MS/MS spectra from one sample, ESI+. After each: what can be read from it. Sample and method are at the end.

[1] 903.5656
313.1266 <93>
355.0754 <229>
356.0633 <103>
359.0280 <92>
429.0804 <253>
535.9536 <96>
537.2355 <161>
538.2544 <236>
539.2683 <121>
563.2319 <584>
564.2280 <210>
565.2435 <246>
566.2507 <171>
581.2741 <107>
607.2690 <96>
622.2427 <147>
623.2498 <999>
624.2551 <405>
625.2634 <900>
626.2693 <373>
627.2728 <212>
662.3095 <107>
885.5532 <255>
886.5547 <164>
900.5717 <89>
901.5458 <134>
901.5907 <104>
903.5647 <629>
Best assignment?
Ion C55H75N4O7+, likely [M+H]+ of C55H74N4O7; structure open. A better scan would help confirm this. Elutes at 690 s.
Chance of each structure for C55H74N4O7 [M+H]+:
- CCC1=C(C)C2=NC1=CC1=C(C)C3=C(O)C(O)(C(=O)OC)C(=C4NC(=CC5=NC(=C2)C(C(C)=O)=C5C)C(C)C4CCC(=O)OCC=C(C)CCCC(C)CCCC(C)CCCC(C)C)C3=N1 (0.05)
- C=Cc1c(C)c2cc3nc(c4c5nc(cc6[nH]c(cc1[nH]2)c(C)c6CC)C(C)=C5C(=O)OC4(O)C(=O)OC)C(CCC(=O)OCC=C(C)CCCC(C)CCCC(C)CCCC(C)C)C3C (0.05)
- something else (0.90)
Annotated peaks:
- 903.5647 = precursor
- 885.5532 = C55H73N4O6+ (loss of H2O)
- 662.3095 = C41H44NO7+
- 625.2634 = C35H37N4O7+
- 623.2498 = C35H35N4O7+
- 622.2427 = C35H34N4O7+•
- 607.2690 = C38H39O7+
- 581.2741 = C34H37N4O5+
- 566.2507 = C35H36NO6+
- 565.2435 = C33H33N4O5+
- 563.2319 = C35H33NO6+•
- 539.2683 = C37H35N2O2+
- 538.2544 = C29H36N3O7+

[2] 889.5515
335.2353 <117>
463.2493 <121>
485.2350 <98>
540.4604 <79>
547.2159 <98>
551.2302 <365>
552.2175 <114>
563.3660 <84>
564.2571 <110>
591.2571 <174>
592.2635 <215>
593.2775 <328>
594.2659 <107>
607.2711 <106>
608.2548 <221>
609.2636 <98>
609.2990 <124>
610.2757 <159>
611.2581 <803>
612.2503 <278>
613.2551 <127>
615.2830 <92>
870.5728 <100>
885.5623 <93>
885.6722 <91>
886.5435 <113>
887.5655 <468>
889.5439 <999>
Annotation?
Tentative composition C54H73N4O7+. A better scan would help confirm this. Elutes at 690 s.

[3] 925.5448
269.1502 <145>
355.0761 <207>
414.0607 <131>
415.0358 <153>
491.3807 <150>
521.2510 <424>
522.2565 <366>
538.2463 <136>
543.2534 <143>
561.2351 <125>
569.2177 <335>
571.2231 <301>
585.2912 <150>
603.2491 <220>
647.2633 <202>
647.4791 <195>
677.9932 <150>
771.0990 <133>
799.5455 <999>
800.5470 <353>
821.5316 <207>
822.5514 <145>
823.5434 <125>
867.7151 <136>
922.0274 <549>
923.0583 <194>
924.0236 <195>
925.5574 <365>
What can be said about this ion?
Tentative composition C55H74N4NaO7+. A better scan would help confirm this. Elutes at 693 s.
Annotated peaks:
- 822.5514 = C53H73N3NaO3+
- 647.2633 = C38H37N3O7+•
- 603.2491 = C37H35N2O6+
- 585.2912 = C33H42N2NaO6+
- 571.2231 = C36H31N2O5+
- 569.2177 = C33H30N4NaO4+
- 543.2534 = C37H35O4+
- 522.2565 = C27H37N3NaO6+
- 414.0607 = C23H12NO7+

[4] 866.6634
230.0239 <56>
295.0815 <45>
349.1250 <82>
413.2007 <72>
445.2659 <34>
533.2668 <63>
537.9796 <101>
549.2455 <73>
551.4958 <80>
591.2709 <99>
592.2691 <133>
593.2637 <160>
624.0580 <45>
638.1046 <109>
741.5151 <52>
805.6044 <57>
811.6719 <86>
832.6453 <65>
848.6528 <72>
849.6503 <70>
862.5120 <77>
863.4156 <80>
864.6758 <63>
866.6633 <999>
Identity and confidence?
Tentative composition C48H93NNaO10+. Another ion of the same compound would help confirm this. Elutes at 694 s.

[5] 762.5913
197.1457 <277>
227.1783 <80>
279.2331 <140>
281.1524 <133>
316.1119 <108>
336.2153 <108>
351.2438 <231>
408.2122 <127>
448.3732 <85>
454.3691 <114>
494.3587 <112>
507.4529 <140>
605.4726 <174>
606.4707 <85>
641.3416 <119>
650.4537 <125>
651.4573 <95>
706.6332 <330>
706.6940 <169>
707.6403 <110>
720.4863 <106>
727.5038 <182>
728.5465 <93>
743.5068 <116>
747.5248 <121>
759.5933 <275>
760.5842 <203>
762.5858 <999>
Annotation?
Tentative composition C42H83NO8P+. What was isolated is the M+2 isotope of that ion. Elutes at 699 s.

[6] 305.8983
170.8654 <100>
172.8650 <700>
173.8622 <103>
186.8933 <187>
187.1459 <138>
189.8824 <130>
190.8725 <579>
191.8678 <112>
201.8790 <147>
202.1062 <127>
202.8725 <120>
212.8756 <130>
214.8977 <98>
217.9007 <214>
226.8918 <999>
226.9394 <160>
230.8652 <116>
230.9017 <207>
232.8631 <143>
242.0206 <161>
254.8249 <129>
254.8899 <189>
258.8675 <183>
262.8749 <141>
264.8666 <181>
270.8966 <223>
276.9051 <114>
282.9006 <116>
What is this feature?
Reads as inorganic or metal-containing ion. Elutes at 744 s.

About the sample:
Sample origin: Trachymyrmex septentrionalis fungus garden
Acquired on: maXis
Study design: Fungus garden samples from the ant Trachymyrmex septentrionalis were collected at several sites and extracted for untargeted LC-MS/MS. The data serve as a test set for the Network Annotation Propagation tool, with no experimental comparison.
Extract: dichloromethane/methanol
Material: fungus garden
Method: C18 reversed phase, ESI, maXis Q-TOF
Dataset: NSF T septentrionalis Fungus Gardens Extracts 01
